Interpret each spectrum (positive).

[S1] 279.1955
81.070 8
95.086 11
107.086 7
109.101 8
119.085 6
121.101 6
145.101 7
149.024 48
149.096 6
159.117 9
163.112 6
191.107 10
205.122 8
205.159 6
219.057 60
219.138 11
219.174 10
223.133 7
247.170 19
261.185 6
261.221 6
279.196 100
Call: C17H27O3+; most likely C17H26O3 as [M+H]+. No structure assigned. (p = 0.84). Observed at 611 s.
Peak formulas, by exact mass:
81.070 C6H9+
95.086 C7H11+
107.086 C8H11+
109.101 C8H13+
119.085 C9H11+
121.101 C9H13+
145.101 C11H13+
149.096 C10H13O+
159.117 C12H15+
163.112 C11H15O+
191.107 C12H15O2+ (loss of C5H12O)
205.122 C13H17O2+ (loss of C4H10O)
205.159 C14H21O+ (loss of C3H6O2)
219.138 C14H19O2+ (loss of C3H8O)
219.174 C15H23O+ (loss of C2H4O2)
223.133 C13H19O3+ (loss of C4H8)
247.170 C16H23O2+ (loss of CH4O)
261.185 C17H25O2+ (loss of H2O)
279.196 precursor

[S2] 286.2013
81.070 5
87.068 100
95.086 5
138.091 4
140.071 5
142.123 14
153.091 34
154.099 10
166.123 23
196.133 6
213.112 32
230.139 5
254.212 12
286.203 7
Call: Ion formula probably C15H28NO4+. (p = 0.84). Observed at 603 s.
Peak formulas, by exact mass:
81.070 C6H9+
95.086 C7H11+
153.091 C9H13O2+
166.123 C10H16NO+
196.133 C11H18NO2+ (loss of C4H10O2)
213.112 C11H17O4+ (loss of C4H11N)
230.139 C11H20NO4+ (loss of C4H8)
286.203 precursor

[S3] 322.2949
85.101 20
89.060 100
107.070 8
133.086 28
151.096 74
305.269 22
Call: [M+NH4]+ of C17H36O4; a weak lead is 2-[2-(2-undecoxyethoxy)ethoxy]ethanol, CCCCCCCCCCCOCCOCCOCCO or something close to it. Likely class: Organooxygen compounds. (p = 0.69). Observed at 640 s.
Peak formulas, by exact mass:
85.101 C6H13+
107.070 C4H11O3+
151.096 C6H15O4+
305.269 C17H37O4+ (loss of NH3)
Ranked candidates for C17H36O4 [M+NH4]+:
2-[2-(2-undecoxyethoxy)ethoxy]ethanol, CCCCCCCCCCCOCCOCCOCCO 0.69
2-[2-[2-(9-methyldecoxy)ethoxy]ethoxy]ethanol, CC(C)CCCCCCCCOCCOCCOCCO 0.07
other 0.24

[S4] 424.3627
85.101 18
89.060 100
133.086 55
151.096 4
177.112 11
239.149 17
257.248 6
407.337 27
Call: [M+NH4]+ of C22H46O6; probably Laureth-5, CCCCCCCCCCCCOCCOCCOCCOCCOCCO or a near isomer. (p = 0.82). Observed at 656 s.
Peak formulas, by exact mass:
85.101 C6H13+
151.096 C6H15O4+
239.149 C10H23O6+
407.337 C22H47O6+ (loss of NH3)
Ranked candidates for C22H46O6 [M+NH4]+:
Laureth-5, CCCCCCCCCCCCOCCOCCOCCOCCOCCO 0.82
other 0.18

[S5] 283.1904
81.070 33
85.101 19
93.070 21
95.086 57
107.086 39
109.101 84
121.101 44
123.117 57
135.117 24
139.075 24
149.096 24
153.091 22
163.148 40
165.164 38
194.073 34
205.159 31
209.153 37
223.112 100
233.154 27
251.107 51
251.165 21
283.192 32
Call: C16H27O4+; most likely C16H26O4 as [M+H]+. No structure assigned. (p = 0.87). Observed at 608 s.
Peak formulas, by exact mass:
81.070 C6H9+
85.101 C6H13+
93.070 C7H9+
95.086 C7H11+
107.086 C8H11+
109.101 C8H13+
121.101 C9H13+
123.117 C9H15+
135.117 C10H15+
139.075 C8H11O2+
149.096 C10H13O+
153.091 C9H13O2+
163.148 C12H19+
165.164 C12H21+
205.159 C14H21O+ (loss of C2H6O3)
209.153 C13H21O2+ (loss of C3H6O2)
233.154 C15H21O2+ (loss of CH6O2)
251.165 C15H23O3+ (loss of CH4O)
283.192 precursor

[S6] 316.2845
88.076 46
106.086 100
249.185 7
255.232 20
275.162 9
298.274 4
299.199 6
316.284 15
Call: [M+H]+ of C18H37NO3; probably N,N-bis(2-hydroxyethyl)tetradecanamide, CCCCCCCCCCCCCC(=O)N(CCO)CCO or a near isomer. (p = 0.72). Observed at 622 s.
Peak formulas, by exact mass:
88.076 C4H10NO+
106.086 C4H12NO2+
255.232 C16H31O2+ (loss of C2H7NO)
298.274 C18H36NO2+ (loss of H2O)
316.284 precursor
Ranked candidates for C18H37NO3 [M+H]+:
N,N-bis(2-hydroxyethyl)tetradecanamide, CCCCCCCCCCCCCC(=O)N(CCO)CCO 0.72
other 0.28

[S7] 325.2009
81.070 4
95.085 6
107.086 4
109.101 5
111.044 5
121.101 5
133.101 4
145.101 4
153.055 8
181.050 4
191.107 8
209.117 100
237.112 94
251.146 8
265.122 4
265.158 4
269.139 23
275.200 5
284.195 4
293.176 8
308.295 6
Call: C18H29O5+; most likely C18H28O5 as [M+H]+. No structure assigned. (p = 0.81). Observed at 605 s.
Peak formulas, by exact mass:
81.070 C6H9+
95.085 C7H11+
107.086 C8H11+
109.101 C8H13+
111.044 C6H7O2+
121.101 C9H13+
133.101 C10H13+
145.101 C11H13+
153.055 C8H9O3+
181.050 C9H9O4+
191.107 C12H15O2+
209.117 C12H17O3+
237.112 C13H17O4+ (loss of C5H12O)
269.139 C14H21O5+ (loss of C4H8)
293.176 C17H25O4+ (loss of CH4O)

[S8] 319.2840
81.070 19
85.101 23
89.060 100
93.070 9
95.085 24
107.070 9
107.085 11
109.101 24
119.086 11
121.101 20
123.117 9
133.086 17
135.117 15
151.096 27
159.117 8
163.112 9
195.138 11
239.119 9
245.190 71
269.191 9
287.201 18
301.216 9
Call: C18H39O4+; most likely C18H38O4 as [M+H]+. No structure assigned. A better scan would help confirm this. (p = 0.92). Observed at 659 s.
Peak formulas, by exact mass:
81.070 C6H9+
85.101 C6H13+
93.070 C7H9+
95.085 C7H11+
107.070 C4H11O3+
107.085 C8H11+
109.101 C8H13+
119.086 C9H11+
121.101 C9H13+
123.117 C9H15+
135.117 C10H15+
151.096 C6H15O4+
Ranked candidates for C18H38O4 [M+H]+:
Triethylene Glycol Monododecyl Ether, CCCCCCCCCCCCOCCOCCOCCO 0.16
2-[2-[2-(3-methylundecoxy)ethoxy]ethoxy]ethanol, CCCCCCCCC(C)CCOCCOCCOCCO 0.03
other 0.81

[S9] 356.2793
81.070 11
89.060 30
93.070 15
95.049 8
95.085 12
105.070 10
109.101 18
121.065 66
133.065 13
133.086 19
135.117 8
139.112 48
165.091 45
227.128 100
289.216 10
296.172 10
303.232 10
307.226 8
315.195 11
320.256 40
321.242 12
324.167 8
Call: C20H38NO4+; most likely C20H34O4 as [M+NH4]+. No structure assigned. (p = 0.83). Observed at 628 s.
Peak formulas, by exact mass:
81.070 C6H9+
93.070 C7H9+
95.049 C6H7O+
95.085 C7H11+
105.070 C8H9+
109.101 C8H13+
121.065 C8H9O+
133.065 C9H9O+
135.117 C10H15+
139.112 C9H15O+
165.091 C10H13O2+
227.128 C12H19O4+
289.216 C19H29O2+ (loss of CH9NO2)
303.232 C20H31O2+ (loss of 2 H2O + NH3)
307.226 C19H31O3+ (loss of CH7NO)
321.242 C20H33O3+ (loss of H2O + NH3)

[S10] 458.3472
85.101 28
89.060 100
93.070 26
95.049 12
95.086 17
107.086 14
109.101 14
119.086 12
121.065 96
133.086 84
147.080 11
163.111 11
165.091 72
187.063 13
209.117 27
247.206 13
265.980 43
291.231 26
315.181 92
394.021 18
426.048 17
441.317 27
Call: [M+NH4]+ of C25H44O6; a weak lead is CCCCCCCCCc1ccc(OCCOCCOCCOCCOCCO)cc1 or something close to it. (p = 0.51). Observed at 645 s.
Peak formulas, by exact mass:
85.101 C6H13+
93.070 C7H9+
95.049 C6H7O+
95.086 C7H11+
107.086 C8H11+
109.101 C8H13+
119.086 C9H11+
121.065 C8H9O+
147.080 C10H11O+
163.111 C11H15O+
165.091 C10H13O2+
209.117 C12H17O3+
247.206 C17H27O+
315.181 C16H27O6+
Ranked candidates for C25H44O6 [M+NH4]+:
CCCCCCC(C)(C)c1ccc(OCCOCCOCCOCCOCCO)cc1 0.28
CCCCCCCCCc1ccc(OCCOCCOCCOCCOCCO)cc1 0.14
other 0.58

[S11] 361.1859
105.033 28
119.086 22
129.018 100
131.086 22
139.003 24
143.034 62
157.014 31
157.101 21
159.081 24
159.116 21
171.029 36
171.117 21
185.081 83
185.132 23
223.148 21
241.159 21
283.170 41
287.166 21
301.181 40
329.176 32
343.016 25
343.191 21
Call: Ion formula probably C17H29O8+. (p = 0.54). Observed at 609 s.
Peak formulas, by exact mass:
105.033 C7H5O+
119.086 C9H11+
129.018 C5H5O4+
131.086 C10H11+
143.034 C6H7O4+
157.014 C6H5O5+
157.101 C12H13+
159.081 C11H11O+
159.116 C12H15+
171.029 C7H7O5+
171.117 C13H15+
185.081 C9H13O4+
185.132 C14H17+

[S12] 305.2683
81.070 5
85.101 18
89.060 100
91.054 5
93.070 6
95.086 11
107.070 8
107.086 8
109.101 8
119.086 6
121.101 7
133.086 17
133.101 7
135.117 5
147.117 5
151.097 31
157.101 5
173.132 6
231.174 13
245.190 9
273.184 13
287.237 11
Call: [M+H]+ of C17H36O4; a weak lead is 2-[2-(2-undecoxyethoxy)ethoxy]ethanol, CCCCCCCCCCCOCCOCCOCCO or something close to it. (p = 0.65). Observed at 642 s.
Peak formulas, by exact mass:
81.070 C6H9+
85.101 C6H13+
91.054 C7H7+
93.070 C7H9+
95.086 C7H11+
107.070 C4H11O3+
107.086 C8H11+
109.101 C8H13+
119.086 C9H11+
121.101 C9H13+
133.101 C10H13+
135.117 C10H15+
147.117 C11H15+
151.097 C6H15O4+
Ranked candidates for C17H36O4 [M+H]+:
2-[2-(2-undecoxyethoxy)ethoxy]ethanol, CCCCCCCCCCCOCCOCCOCCO 0.65
2-[2-[2-(8-methyldecoxy)ethoxy]ethoxy]ethanol, CCC(C)CCCCCCCOCCOCCOCCO 0.03
other 0.32

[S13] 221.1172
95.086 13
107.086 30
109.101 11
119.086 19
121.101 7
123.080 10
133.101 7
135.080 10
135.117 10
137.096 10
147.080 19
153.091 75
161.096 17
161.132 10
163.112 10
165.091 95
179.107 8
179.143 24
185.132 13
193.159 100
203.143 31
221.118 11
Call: Ion formula C13H17O3+; adduct and structure open. (p = 1.00). Observed at 624 s.
Peak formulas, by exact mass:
95.086 C7H11+
107.086 C8H11+
109.101 C8H13+
119.086 C9H11+
121.101 C9H13+
123.080 C8H11O+ (loss of C5H6O2)
133.101 C10H13+ (loss of C3H4O3)
135.080 C9H11O+ (loss of C4H6O2)
135.117 C10H15+ (loss of C3H2O3)
137.096 C9H13O+ (loss of C4H4O2)
147.080 C10H11O+ (loss of C3H6O2)
153.091 C9H13O2+ (loss of C4H4O)
161.096 C11H13O+ (loss of C2H4O2)
163.112 C11H15O+ (loss of C2H2O2)
165.091 C10H13O2+ (loss of C3H4O)
179.107 C11H15O2+ (loss of C2H2O)
221.118 precursor

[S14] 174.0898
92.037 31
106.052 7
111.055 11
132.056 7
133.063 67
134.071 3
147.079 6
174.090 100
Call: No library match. Formula: undetermined. Fragments with one fitting formula: 132.056 C7H6N3+. Observed at 665 s.

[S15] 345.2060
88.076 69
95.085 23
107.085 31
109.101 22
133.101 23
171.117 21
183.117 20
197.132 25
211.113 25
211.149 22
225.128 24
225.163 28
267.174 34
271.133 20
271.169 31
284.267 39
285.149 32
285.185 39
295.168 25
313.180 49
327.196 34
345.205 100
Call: Ion formula C21H29O4+; adduct and structure open. (p = 1.00). Observed at 613 s.
Peak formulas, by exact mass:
95.085 C7H11+
107.085 C8H11+
109.101 C8H13+
133.101 C10H13+
171.117 C13H15+
183.117 C14H15+
197.132 C15H17+
211.113 C15H15O+
211.149 C16H19+
225.128 C16H17O+
225.163 C17H21+
267.174 C19H23O+ (loss of C2H6O3)
271.133 C17H19O3+ (loss of C4H10O)
271.169 C18H23O2+ (loss of C3H6O2)
285.149 C18H21O3+ (loss of C3H8O)
285.185 C19H25O2+ (loss of C2H4O2)
295.168 C20H23O2+ (loss of CH6O2)
313.180 C20H25O3+ (loss of CH4O)
327.196 C21H27O3+ (loss of H2O)
345.205 precursor

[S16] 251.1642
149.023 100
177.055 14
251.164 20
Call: Ion formula C15H23O3+; adduct and structure open. A better scan would help confirm this. Some main peaks are unassigned, so the spectrum may be mixed. Observed at 586 s.

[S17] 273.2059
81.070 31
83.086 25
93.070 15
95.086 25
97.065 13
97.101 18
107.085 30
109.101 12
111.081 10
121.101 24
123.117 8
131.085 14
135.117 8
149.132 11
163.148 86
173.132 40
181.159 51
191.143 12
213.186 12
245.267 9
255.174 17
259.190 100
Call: C15H29O4+; most likely C15H28O4 as [M+H]+. No structure assigned. (p = 0.98). Observed at 638 s.
Peak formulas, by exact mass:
81.070 C6H9+
83.086 C6H11+
93.070 C7H9+
95.086 C7H11+
97.065 C6H9O+
97.101 C7H13+
107.085 C8H11+
109.101 C8H13+
111.081 C7H11O+
121.101 C9H13+
123.117 C9H15+
131.085 C10H11+
135.117 C10H15+
149.132 C11H17+
163.148 C12H19+
173.132 C13H17+
181.159 C12H21O+ (loss of C3H8O3)
191.143 C13H19O+ (loss of C2H10O3)
213.186 C13H25O2+ (loss of C2H4O2)
259.190 C14H27O4+ (loss of CH2)
Ranked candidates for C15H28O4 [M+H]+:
Dimethyl brassylate, COC(=O)CCCCCCCCCCCC(=O)OC 0.15
other 0.85

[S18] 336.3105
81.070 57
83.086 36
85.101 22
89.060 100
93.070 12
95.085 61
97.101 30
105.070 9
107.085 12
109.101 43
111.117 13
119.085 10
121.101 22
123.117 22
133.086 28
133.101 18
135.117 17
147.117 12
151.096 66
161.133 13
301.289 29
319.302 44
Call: [M+NH4]+ of C18H38O4; probably Triethylene Glycol Monododecyl Ether, CCCCCCCCCCCCOCCOCCOCCO or a near isomer. (p = 0.77). Observed at 658 s.
Peak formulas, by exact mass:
81.070 C6H9+
83.086 C6H11+
85.101 C6H13+
93.070 C7H9+
95.085 C7H11+
97.101 C7H13+
105.070 C8H9+
107.085 C8H11+
109.101 C8H13+
111.117 C8H15+
119.085 C9H11+
121.101 C9H13+
123.117 C9H15+
133.101 C10H13+
135.117 C10H15+
147.117 C11H15+
151.096 C6H15O4+
161.133 C12H17+
Ranked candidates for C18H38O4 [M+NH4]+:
Triethylene Glycol Monododecyl Ether, CCCCCCCCCCCCOCCOCCOCCO 0.77
2-[2-[2-(3-methylundecoxy)ethoxy]ethoxy]ethanol, CCCCCCCCC(C)CCOCCOCCOCCO 0.03
other 0.20

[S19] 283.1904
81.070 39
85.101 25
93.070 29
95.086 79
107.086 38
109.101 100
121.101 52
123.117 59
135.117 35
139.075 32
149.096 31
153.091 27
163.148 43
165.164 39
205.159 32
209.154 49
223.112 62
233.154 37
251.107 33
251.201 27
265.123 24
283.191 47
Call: C16H27O4+; most likely C16H26O4 as [M+H]+. No structure assigned. (p = 0.86). Observed at 596 s.
Peak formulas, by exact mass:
81.070 C6H9+
85.101 C6H13+
93.070 C7H9+
95.086 C7H11+
107.086 C8H11+
109.101 C8H13+
121.101 C9H13+
123.117 C9H15+
135.117 C10H15+
139.075 C8H11O2+
149.096 C10H13O+
153.091 C9H13O2+
163.148 C12H19+
165.164 C12H21+
205.159 C14H21O+ (loss of C2H6O3)
209.154 C13H21O2+ (loss of C3H6O2)
233.154 C15H21O2+ (loss of CH6O2)
283.191 precursor

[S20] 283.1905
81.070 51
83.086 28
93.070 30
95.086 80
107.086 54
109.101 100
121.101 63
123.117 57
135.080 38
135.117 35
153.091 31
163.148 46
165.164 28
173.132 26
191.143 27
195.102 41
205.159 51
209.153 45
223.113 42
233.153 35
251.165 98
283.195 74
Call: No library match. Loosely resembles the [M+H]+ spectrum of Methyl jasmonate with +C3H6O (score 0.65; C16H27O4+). Formula candidates: C16H27O4+ 0.84. The first would be C16H26O4 as [M+H]+. Under C16H27O4+: fragments: 251.165 C15H23O3+, 233.153 C15H21O2+, 209.153 C13H21O2+, 205.159 C14H21O+, 195.102 C11H15O3+, 191.143 C13H19O+, 173.132 C13H17+, 165.164 C12H21+, 163.148 C12H19+, 153.091 C9H13O2+, 135.117 C10H15+, 135.080 C9H11O+, 123.117 C9H15+, 121.101 C9H13+, 109.101 C8H13+, 107.086 C8H11+, 95.086 C7H11+, 93.070 C7H9+, 83.086 C6H11+, 81.070 C6H9+. Precursor loses CH4O to 251.165. Observed at 602 s.

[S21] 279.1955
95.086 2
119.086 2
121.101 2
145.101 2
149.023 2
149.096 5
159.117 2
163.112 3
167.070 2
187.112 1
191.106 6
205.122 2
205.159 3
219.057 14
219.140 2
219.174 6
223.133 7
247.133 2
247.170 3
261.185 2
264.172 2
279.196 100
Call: C17H27O3+; most likely C17H26O3 as [M+H]+. No structure assigned. (p = 0.89). Observed at 584 s.
Peak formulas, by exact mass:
95.086 C7H11+
119.086 C9H11+
121.101 C9H13+
145.101 C11H13+
149.096 C10H13O+
159.117 C12H15+
163.112 C11H15O+
167.070 C9H11O3+
191.106 C12H15O2+ (loss of C5H12O)
205.122 C13H17O2+ (loss of C4H10O)
205.159 C14H21O+ (loss of C3H6O2)
219.174 C15H23O+ (loss of C2H4O2)
223.133 C13H19O3+ (loss of C4H8)
247.170 C16H23O2+ (loss of CH4O)
261.185 C17H25O2+ (loss of H2O)
264.172 C16H24O3+•
279.196 precursor

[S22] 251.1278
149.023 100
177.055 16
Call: C14H19O4+; most likely C14H18O4 as [M+H]+. No structure assigned. Likely class: Benzene and substituted derivatives. (p = 0.99). Observed at 585 s.
Peak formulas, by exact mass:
149.023 C8H5O3+
177.055 C10H9O3+ (loss of C4H10O)
Ranked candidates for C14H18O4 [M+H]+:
2-O-butyl 1-O-ethyl benzene-1,2-dicarboxylate, CCCCOC(=O)c1ccccc1C(=O)OCC 0.30
1-O-ethyl 2-O-(2-methylpropyl) benzene-1,2-dicarboxylate, CCOC(=O)c1ccccc1C(=O)OCC(C)C 0.04
other 0.66

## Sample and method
Source given for the study: environmental samples
Instrument: Q Exactive
Preparation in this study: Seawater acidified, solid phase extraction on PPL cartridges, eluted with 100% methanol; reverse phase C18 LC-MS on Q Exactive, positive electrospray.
This injection: extract: solid phase extraction (PPL), methanol; material: dissolved organic matter from seawater (PPL extract); method: C18 reverse phase, Q Exactive, positive ESI
Dataset: Lab ETNP 2017 and 2018
